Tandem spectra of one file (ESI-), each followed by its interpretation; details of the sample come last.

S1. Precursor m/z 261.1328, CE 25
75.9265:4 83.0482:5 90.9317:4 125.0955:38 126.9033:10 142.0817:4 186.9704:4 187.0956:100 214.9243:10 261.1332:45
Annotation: Tentative composition C12H21O6-. The call may need more than this one scan. Confidence 0.65. RT 3.3 min.

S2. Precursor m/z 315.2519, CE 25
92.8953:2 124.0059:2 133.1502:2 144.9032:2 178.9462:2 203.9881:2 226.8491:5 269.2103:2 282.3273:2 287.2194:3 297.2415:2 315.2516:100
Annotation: Mass differences fit H2O to 297.2415, C2H4 to 287.2194, C2H6O to 269.2103. Tentative composition C18H35O4-. RT 3.2 min.

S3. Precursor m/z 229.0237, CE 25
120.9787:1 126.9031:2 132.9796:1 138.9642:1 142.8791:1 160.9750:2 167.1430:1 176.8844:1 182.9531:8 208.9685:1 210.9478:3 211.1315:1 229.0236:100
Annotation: Reads as inorganic or metal-containing ion. Confidence 0.80. RT 3.3 min.

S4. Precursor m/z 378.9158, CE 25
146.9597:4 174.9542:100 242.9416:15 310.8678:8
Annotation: Reads as inorganic or metal-containing ion. Confidence 0.80. RT 3.2 min.

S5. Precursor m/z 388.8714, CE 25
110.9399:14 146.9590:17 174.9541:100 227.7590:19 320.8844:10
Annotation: Reads as inorganic or metal-containing ion. Confidence 0.65. RT 3.2 min.

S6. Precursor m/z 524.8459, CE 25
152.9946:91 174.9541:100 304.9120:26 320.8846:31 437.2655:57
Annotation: Reads as inorganic or metal-containing ion. A better scan would help confirm this. Confidence 0.78. RT 3.3 min.

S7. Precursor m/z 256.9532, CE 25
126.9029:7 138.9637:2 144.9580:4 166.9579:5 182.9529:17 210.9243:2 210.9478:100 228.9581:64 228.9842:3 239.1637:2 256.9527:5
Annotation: Reads as inorganic or metal-containing ion. Confidence 0.80. RT 3.3 min.

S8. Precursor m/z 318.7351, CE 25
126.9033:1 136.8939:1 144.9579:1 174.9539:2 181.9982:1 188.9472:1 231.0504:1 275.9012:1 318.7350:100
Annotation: Reads as inorganic or metal-containing ion. Confidence 0.80. RT 3.3 min.

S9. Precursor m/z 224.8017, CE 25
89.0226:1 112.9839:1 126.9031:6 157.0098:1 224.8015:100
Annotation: Reads as inorganic or metal-containing ion. A better scan would help confirm this. Confidence 0.78. RT 3.3 min.

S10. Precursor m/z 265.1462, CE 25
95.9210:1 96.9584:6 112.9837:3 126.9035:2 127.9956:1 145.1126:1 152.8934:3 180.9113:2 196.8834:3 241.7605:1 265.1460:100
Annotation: Reads as inorganic or metal-containing ion. Confidence 0.80. RT 3.3 min.

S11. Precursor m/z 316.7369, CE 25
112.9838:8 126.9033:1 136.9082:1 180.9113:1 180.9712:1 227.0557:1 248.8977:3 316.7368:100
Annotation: Reads as inorganic or metal-containing ion. Confidence 0.80. RT 3.3 min.

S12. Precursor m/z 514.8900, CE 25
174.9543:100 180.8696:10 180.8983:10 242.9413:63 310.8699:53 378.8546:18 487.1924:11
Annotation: Reads as inorganic or metal-containing ion. Confidence 0.80. RT 3.3 min.

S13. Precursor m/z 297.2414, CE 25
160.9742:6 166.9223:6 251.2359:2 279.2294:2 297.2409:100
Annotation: Mass differences fit H2O to 279.2294, CH2O2 to 251.2359. Tentative composition C18H33O3-. RT 3.3 min.

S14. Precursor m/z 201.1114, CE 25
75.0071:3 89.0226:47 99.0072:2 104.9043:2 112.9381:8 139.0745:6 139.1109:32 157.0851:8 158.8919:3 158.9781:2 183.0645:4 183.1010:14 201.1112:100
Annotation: Mass differences fit H2O to 183.1010. Tentative composition C10H17O4-. A better scan would help confirm this. Confidence 0.86. RT 3.3 min.

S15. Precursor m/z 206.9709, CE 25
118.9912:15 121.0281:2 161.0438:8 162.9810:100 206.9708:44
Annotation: Reads as inorganic or metal-containing ion. A better scan would help confirm this. Confidence 0.78. RT 3.3 min.

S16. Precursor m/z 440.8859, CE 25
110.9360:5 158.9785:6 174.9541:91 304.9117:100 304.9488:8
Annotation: Reads as inorganic or metal-containing ion. A better scan would help confirm this. Confidence 0.78. RT 3.3 min.

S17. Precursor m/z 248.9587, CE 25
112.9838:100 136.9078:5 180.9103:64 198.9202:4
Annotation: Reads as inorganic or metal-containing ion. Confidence 0.80. The spectrum may be mixed. RT 3.3 min.

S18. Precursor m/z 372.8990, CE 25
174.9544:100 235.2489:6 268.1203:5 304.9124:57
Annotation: Reads as inorganic or metal-containing ion. Confidence 0.65. RT 3.3 min.

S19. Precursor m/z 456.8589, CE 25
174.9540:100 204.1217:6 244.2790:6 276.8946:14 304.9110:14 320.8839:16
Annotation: Reads as inorganic or metal-containing ion. Confidence 0.80. RT 3.2 min.

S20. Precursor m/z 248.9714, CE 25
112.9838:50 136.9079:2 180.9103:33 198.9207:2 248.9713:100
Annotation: Reads as inorganic or metal-containing ion. A better scan would help confirm this. Confidence 0.78. The spectrum may be mixed. RT 3.3 min.

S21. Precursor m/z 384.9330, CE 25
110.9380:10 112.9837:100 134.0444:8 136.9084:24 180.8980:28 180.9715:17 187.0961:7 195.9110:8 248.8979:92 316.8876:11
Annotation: Reads as inorganic or metal-containing ion. Confidence 0.80. RT 3.2 min.

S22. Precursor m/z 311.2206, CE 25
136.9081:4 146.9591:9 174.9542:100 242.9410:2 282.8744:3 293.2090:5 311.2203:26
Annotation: Tentative composition C18H31O4-. Some main peaks are unassigned, so the spectrum may be mixed. The spectrum may be mixed. RT 3.2 min.

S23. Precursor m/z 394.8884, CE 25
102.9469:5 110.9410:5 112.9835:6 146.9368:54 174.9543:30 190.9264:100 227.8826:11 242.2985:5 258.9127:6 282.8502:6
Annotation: Reads as inorganic or metal-containing ion. Confidence 0.80. RT 3.3 min.

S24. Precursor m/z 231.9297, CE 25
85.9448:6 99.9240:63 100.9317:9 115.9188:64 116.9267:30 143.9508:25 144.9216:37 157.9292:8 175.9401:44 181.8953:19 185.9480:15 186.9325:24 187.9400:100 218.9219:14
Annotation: Reads as inorganic or metal-containing ion. Confidence 0.80. RT 3.3 min.

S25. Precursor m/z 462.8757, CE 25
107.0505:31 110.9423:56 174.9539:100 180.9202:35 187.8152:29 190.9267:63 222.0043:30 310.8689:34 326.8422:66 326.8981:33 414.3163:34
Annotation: Reads as inorganic or metal-containing ion. Confidence 0.65. RT 3.3 min.

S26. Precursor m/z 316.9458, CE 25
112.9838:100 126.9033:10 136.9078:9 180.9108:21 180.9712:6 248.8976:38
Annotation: Reads as inorganic or metal-containing ion. Confidence 0.80. The spectrum may be mixed. RT 3.3 min.

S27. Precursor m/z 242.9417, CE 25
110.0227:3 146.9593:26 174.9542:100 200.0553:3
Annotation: Reads as inorganic or metal-containing ion. Confidence 0.80. RT 3.2 min.

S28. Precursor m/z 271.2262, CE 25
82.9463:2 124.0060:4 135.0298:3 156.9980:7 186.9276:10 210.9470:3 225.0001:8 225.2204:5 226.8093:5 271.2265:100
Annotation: Mass differences fit CH2O2 to 225.2204. Ion formula C16H31O3-; adduct and structure open. A better scan would help confirm this. RT 3.3 min.

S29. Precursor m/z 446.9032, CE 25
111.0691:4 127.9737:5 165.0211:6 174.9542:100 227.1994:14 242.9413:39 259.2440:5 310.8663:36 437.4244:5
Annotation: Reads as inorganic or metal-containing ion. Confidence 0.80. RT 3.3 min.

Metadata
Source: Mus musculus
Acquired on: Thermo Q Exactive Plus Orbitrap
Time: 16 weeks
Treatment: high-fat diet
Genotype: LBP overexpression knock-in (LBP KI/KI)
Method: negative mode, reversed phase C18
Material: liver
Run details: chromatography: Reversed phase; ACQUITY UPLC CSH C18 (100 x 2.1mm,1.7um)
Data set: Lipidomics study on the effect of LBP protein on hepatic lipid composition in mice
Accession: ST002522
